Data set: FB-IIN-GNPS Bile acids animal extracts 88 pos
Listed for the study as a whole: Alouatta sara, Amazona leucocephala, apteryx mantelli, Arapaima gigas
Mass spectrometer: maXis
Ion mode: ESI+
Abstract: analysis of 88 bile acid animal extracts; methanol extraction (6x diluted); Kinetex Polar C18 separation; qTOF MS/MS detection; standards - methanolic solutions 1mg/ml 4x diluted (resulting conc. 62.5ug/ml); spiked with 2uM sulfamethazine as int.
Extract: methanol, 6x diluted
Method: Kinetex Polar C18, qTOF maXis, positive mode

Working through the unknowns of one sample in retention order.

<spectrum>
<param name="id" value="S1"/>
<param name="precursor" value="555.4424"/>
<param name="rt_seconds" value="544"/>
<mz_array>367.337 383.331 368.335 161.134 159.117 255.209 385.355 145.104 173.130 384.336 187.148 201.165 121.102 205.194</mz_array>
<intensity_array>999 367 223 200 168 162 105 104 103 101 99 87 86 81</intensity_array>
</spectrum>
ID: Low-mass fragments fit 159.117 C12H15+.

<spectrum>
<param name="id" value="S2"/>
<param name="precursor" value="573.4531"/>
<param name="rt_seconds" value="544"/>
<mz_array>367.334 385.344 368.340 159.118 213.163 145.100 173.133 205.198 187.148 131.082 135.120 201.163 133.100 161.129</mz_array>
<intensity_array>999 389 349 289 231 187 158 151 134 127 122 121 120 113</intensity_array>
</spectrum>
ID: Low-mass fragments fit 173.133 C13H17+.

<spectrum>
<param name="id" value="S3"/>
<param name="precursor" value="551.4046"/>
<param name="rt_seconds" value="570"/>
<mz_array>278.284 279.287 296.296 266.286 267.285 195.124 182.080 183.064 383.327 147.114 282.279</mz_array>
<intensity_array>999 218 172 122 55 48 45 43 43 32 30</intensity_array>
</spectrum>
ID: Candidate ion formulas, none certain: C31H55N2O6+ 0.25.

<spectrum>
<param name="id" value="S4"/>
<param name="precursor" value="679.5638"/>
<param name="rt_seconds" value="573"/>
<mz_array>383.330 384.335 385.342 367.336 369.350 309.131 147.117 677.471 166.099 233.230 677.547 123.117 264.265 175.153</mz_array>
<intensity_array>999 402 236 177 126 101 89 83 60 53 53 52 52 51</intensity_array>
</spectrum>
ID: Low-mass fragments fit 147.117 C11H15+, 123.117 C9H15+.

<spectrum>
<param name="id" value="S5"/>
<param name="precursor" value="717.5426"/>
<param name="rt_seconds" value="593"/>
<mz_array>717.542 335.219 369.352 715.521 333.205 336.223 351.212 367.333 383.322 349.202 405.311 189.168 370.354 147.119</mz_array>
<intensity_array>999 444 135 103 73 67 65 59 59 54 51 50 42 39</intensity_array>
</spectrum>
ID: Ion formula probably C45H74NaO5+. Estimated probability 0.51.

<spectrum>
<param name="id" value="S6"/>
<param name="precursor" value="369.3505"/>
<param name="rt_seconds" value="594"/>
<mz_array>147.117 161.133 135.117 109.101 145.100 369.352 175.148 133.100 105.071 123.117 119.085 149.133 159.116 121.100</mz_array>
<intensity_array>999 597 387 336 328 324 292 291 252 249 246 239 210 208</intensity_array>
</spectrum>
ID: [M+H-2H2O]+ of C27H48O2; a weak lead is 5beta-cholestane-3alpha,7alpha-diol, CC(C)CCCC(C)C1CCC2C3C(O)CC4CC(O)CCC4(C)C3CCC12C or something close to it. Likely class: Steroids and steroid derivatives. Estimated probability 0.51.
Candidates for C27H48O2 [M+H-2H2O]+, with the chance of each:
  5-beta-cholestan-3-beta,6-beta-diol, CC(C)CCCC(C)C1CCC2C3CC(O)C4CC(O)CCC4(C)C3CCC12C, p=0.13
  CC(C)CCCC(C)C1CCC2C3CCC4CC(O)CC(O)C4(C)C3CCC12C, p=0.06
  5beta-cholestane-3alpha,7alpha-diol, CC(C)CCCC(C)C1CCC2C3C(O)CC4CC(O)CCC4(C)C3CCC12C, p=0.05
  5alpha-Hydroxycholesterol, CC(C)CCCC(C)C1CCC2C3CCC4(O)CC(O)CCC4(C)C3CCC12C, p=0.05
  something else, p=0.71

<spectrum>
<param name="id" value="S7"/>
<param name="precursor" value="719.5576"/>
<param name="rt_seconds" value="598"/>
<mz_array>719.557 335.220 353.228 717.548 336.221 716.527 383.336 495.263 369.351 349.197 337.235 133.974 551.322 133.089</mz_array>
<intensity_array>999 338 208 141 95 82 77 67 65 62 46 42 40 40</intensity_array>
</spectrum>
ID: Not annotated.

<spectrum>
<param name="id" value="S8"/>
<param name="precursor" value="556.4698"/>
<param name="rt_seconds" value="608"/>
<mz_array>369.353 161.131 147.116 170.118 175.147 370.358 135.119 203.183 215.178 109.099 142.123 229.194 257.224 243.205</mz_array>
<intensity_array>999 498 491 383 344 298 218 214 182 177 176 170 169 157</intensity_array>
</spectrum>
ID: Low-mass fragments fit 147.116 C11H15+, 142.123 C8H16NO+.

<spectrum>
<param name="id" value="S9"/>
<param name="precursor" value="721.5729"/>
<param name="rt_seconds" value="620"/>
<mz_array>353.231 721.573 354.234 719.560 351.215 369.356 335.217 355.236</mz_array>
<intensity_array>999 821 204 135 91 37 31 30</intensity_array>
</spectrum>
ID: Ion formula probably C45H78NaO5+. This ion alone may not settle the call. Estimated probability 0.79.

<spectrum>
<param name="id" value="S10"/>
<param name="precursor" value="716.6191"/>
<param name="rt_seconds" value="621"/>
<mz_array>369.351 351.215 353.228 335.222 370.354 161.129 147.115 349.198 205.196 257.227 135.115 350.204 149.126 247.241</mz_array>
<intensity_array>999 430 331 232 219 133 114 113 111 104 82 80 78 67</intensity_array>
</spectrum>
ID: Ion formula probably C45H82NO5+. Estimated probability 0.80.

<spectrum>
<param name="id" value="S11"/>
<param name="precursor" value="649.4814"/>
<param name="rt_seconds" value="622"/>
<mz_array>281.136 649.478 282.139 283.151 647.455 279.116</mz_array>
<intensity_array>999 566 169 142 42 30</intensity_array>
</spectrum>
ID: Candidate ion formulas, none certain: C34H69N2O7S+ 0.14.

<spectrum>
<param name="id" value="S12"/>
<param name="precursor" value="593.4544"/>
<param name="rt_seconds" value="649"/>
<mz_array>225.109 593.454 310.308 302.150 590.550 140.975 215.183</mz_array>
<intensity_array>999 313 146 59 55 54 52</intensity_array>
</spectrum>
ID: Likely formula C37H62O4 ([M+Na]+, ion C37H62NaO4+). Estimated probability 0.71.
Candidates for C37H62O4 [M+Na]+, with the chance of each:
  CC(C)CCCC(C)C1CCC2C3CC=C4CC(OC(=O)CCCCCCCCC(=O)O)CCC4(C)C3CCC12C, p=0.30
  CCC(C)C(=O)OCCCCC(=O)OC1CCC2(C)C(=CCC3C2CCC2(C)C(C(C)CCCC(C)C)CCC32)C1, p=0.06
  CCCCCCOC(=O)CCC(=O)OC1CCC2(C)C(=CCC3C2CCC2(C)C(C(C)CCCC(C)C)CCC32)C1, p=0.04
  something else, p=0.60

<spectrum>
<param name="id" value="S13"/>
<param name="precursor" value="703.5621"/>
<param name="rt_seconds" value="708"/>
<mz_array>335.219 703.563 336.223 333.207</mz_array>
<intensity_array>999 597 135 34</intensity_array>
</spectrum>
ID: Tentatively the lipid CE 18:2;O2 (C45H76O4, [M+Na]+). Estimated probability 0.51.
